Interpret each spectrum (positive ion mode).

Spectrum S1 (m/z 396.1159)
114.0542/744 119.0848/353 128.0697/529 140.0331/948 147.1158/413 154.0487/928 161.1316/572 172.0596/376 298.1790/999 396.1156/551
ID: Fragments with one fitting formula: 161.1316 C12H17+, 119.0848 C9H11+, 114.0542 C5H8NO2+. Eluted at 764 s.

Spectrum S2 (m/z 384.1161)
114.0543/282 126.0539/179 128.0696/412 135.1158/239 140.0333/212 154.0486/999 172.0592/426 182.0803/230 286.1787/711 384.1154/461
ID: Fragments with one fitting formula: 140.0333 C6H6NO3+, 114.0543 C5H8NO2+. Eluted at 765 s.

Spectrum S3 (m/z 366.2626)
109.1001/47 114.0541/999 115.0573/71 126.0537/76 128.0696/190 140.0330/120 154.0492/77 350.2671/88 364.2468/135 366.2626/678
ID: Fragments: 154.0492 C7H8NO3+, 128.0696 C6H10NO2+, 114.0541 C5H8NO2+. C21H36NO4+; most likely C21H35NO4 as [M+H]+. No structure assigned. Eluted at 765 s.

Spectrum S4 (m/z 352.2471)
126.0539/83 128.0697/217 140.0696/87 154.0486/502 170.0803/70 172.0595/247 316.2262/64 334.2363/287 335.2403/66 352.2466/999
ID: Precursor loses H2O to 334.2363, 2 H2O to 316.2262. C20H34NO4+; most likely C20H33NO4 as [M+H]+. No structure assigned. Eluted at 766 s.

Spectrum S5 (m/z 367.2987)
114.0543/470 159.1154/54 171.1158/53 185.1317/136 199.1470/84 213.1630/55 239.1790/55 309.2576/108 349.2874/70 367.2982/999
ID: Precursor loses H2O to 349.2874. Ion formula C26H39O+; adduct and structure open. Another ion of the same compound would help confirm this. Eluted at 768 s.

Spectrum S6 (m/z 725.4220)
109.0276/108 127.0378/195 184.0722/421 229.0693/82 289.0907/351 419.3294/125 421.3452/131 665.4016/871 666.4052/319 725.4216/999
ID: Precursor loses C2H4O2 to 665.4016. Eluted at 770 s.

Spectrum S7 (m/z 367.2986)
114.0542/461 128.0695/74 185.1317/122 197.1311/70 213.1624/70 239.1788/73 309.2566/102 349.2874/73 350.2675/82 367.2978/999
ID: Precursor loses H2O to 349.2874. Ion formula C26H39O+; adduct and structure open. Another ion of the same compound would help confirm this. Eluted at 771 s.

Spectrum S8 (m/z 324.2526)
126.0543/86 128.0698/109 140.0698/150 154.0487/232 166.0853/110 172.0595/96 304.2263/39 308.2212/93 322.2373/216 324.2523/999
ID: C19H34NO3+; most likely C19H33NO3 as [M+H]+. No structure assigned. Class: Pyrrolidines. Eluted at 773 s.
Possible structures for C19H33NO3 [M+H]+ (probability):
Melophlin O, CCC(C)CCCCCCCCC(O)=C1C(=O)C(C)N(C)C1=O, p=0.15
Melophlin N, CC(C)CCCCCCCCCC(O)=C1C(=O)C(C)N(C)C1=O, p=0.12
Melophlin C, CCCCCCCC(C)CCCC(O)=C1C(=O)C(C)N(C)C1=O, p=0.09
melophlin B, CCCCCCCCC(C)CCC(O)=C1C(=O)C(C)N(C)C1=O, p=0.06
something else, p=0.58

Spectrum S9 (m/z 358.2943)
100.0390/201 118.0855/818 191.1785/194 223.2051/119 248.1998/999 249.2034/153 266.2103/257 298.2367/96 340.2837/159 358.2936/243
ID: Precursor loses H2O to 340.2837. Ion formula C20H40NO4+; adduct and structure open. Eluted at 777 s.

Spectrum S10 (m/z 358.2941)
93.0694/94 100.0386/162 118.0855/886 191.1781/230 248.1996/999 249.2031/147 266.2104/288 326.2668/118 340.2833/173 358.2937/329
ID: Precursor loses H2O to 340.2833, CH4O to 326.2668. Ion formula C20H40NO4+; adduct and structure open. Eluted at 778 s.

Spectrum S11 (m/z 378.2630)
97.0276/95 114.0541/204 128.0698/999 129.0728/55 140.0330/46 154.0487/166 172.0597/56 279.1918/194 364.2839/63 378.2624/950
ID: C22H36NO4+; most likely C22H35NO4 as [M+H]+. No structure assigned. Eluted at 778 s.

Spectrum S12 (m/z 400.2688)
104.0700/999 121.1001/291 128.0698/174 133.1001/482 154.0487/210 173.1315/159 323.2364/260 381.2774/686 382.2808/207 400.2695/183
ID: Ion formula probably C21H38NO6+. Eluted at 779 s.

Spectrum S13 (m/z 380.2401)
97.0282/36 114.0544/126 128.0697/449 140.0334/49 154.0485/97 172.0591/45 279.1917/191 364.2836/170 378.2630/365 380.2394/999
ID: Fragments with one fitting formula: 140.0334 C6H6NO3+, 114.0544 C5H8NO2+. Eluted at 780 s.

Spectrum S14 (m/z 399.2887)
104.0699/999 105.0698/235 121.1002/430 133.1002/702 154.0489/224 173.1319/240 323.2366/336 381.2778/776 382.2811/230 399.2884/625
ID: Precursor loses H2O to 381.2778. Ion formula probably C26H39O3+. Eluted at 781 s.

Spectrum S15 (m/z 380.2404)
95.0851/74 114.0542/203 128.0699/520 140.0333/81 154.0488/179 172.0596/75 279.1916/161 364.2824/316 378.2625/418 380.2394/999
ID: Fragments with one fitting formula: 140.0333 C6H6NO3+, 114.0542 C5H8NO2+, 95.0851 C7H11+. Eluted at 783 s.

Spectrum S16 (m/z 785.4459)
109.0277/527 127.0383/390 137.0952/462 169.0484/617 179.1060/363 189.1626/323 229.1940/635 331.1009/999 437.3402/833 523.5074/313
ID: Not annotated. Eluted at 784 s.

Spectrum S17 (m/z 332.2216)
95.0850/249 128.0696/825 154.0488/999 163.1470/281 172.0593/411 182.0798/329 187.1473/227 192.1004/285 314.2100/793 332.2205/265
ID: Precursor loses H2O to 314.2100. Fragment formulas: 314.2100 C20H28NO2+, 128.0696 C6H10NO2+, 95.0850 C7H11+. Ion formula C20H30NO3+; adduct and structure open. Eluted at 784 s.

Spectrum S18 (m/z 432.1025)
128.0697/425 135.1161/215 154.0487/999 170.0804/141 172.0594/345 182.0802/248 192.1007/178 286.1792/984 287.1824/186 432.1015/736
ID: Fragments with one fitting formula: 135.1161 C10H15+. Eluted at 790 s.

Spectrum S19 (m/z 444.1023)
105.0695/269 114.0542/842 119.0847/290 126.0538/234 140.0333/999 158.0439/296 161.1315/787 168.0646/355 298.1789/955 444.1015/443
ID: Fragments with one fitting formula: 161.1315 C12H17+, 140.0333 C6H6NO3+, 119.0847 C9H11+, 114.0542 C5H8NO2+, 105.0695 C8H9+. Eluted at 792 s.

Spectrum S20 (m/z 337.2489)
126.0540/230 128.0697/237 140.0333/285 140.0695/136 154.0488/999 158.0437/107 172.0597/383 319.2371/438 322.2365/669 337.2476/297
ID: Peaks explained: 319.2371 C19H31N2O2+, 140.0333 C6H6NO3+, 128.0697 C6H10NO2+. Ion formula probably C19H33N2O3+. Eluted at 792 s.

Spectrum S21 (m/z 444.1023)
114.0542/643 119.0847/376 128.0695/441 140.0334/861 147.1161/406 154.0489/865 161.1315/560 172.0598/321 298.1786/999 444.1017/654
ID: Fragments with one fitting formula: 161.1315 C12H17+, 147.1161 C11H15+, 140.0334 C6H6NO3+, 119.0847 C9H11+, 114.0542 C5H8NO2+. Eluted at 793 s.

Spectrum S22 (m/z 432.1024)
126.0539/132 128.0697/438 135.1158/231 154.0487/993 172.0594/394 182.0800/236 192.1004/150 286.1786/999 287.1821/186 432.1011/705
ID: Not annotated. Eluted at 793 s.

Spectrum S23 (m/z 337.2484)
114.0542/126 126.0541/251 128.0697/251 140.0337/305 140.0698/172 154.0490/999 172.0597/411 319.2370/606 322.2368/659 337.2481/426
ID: Precursor loses H2O to 319.2370. Ion formula probably C19H33N2O3+. Eluted at 795 s.

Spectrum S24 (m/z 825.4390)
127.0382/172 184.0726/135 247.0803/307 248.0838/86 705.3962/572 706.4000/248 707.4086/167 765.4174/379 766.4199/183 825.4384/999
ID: Precursor loses C2H4O2 to 765.4174. C44H66NaO13+; most likely C44H66O13 as [M+Na]+. No structure assigned. Eluted at 795 s.

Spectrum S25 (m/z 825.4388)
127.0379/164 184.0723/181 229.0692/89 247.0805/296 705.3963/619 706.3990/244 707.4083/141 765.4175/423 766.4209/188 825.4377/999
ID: Precursor loses C2H4O2 to 765.4175. C44H66NaO13+; most likely C44H66O13 as [M+Na]+. No structure assigned. Eluted at 797 s.

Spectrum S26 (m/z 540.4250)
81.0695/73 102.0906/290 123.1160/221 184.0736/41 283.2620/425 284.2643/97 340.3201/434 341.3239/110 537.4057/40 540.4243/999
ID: Fragments: 340.3201 C21H42NO2+, 283.2620 C18H35O2+, 123.1160 C9H15+, 102.0906 C5H12NO+. C31H58NO6+; most likely C31H57NO6 as [M+H]+. No structure assigned. Class: Fatty Acyls. Eluted at 798 s.
Possible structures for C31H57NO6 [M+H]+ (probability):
CCCCCCCCCCCCCCCC(=O)OCCN1C(C)(C)CC(OC(=O)CCC(=O)O)CC1(C)C (in silico), p=0.23
something else, p=0.77

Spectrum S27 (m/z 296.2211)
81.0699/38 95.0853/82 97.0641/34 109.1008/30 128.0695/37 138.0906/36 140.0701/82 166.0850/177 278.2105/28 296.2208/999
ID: Precursor loses H2O to 278.2105. Main product ions: 140.0701 C7H10NO2+, 95.0853 C7H11+, 81.0699 C6H9+. C17H30NO3+; most likely C17H29NO3 as [M+H]+. No structure assigned. Eluted at 799 s.
Possible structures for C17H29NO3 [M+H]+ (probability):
CCCCCCCCCCC(=O)c1c(O)c(C)n(C)c1O (in silico), p=0.16
something else, p=0.84

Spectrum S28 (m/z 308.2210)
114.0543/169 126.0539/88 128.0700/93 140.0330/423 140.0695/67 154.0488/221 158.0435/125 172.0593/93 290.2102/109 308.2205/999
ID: Precursor loses H2O to 290.2102. Ion formula probably C18H30NO3+. This spectrum alone may not be enough to confirm it. Eluted at 800 s.

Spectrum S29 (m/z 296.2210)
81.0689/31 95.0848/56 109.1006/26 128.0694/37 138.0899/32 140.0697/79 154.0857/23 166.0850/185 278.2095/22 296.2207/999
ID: Precursor loses H2O to 278.2095. C17H30NO3+; most likely C17H29NO3 as [M+H]+. No structure assigned. Eluted at 800 s.

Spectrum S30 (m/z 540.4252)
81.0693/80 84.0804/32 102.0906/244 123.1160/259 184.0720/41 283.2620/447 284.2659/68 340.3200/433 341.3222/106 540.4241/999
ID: Fragment formulas: 340.3200 C21H42NO2+, 283.2620 C18H35O2+, 123.1160 C9H15+. C31H58NO6+; most likely C31H57NO6 as [M+H]+. No structure assigned. Class: Fatty Acyls. Eluted at 801 s.
Possible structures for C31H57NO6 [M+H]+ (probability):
CCCCCCCCCCCCCCCC(=O)OCCN1C(C)(C)CC(OC(=O)CCC(=O)O)CC1(C)C (in silico), p=0.23
something else, p=0.77

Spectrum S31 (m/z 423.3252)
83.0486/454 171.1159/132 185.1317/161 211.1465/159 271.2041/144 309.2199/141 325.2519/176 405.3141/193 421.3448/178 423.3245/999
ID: Precursor loses H2O to 405.3141. Ion formula probably C29H43O2+. Eluted at 801 s.

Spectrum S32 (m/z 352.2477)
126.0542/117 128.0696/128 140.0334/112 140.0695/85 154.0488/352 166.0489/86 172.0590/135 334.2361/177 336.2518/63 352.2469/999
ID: Precursor loses H2O to 334.2361. Assigned ions: 334.2361 C20H32NO3+, 128.0696 C6H10NO2+, 126.0542 C6H8NO2+. C20H34NO4+; most likely C20H33NO4 as [M+H]+. No structure assigned. Eluted at 802 s.

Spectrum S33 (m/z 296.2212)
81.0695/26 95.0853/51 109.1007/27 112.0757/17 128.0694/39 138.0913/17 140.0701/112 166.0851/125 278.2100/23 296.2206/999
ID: Precursor loses H2O to 278.2100. C17H30NO3+; most likely C17H29NO3 as [M+H]+. No structure assigned. Eluted at 802 s.
Possible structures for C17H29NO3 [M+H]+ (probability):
CCCCCCCCCCC(=O)c1c(O)c(C)n(C)c1O (in silico), p=0.16
something else, p=0.84

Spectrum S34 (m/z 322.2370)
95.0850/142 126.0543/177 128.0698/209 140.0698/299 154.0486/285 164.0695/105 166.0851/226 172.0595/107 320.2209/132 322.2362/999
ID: C19H32NO3+; most likely C19H31NO3 as [M+H]+. No structure assigned. Eluted at 804 s.

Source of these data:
Sample origin: Melophlus (sponge)
Extract: dichloromethane-methanol (1:1)
Method: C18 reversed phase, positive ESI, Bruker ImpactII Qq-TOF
Setting: Guam
Material: frozen sponge tissue
Study: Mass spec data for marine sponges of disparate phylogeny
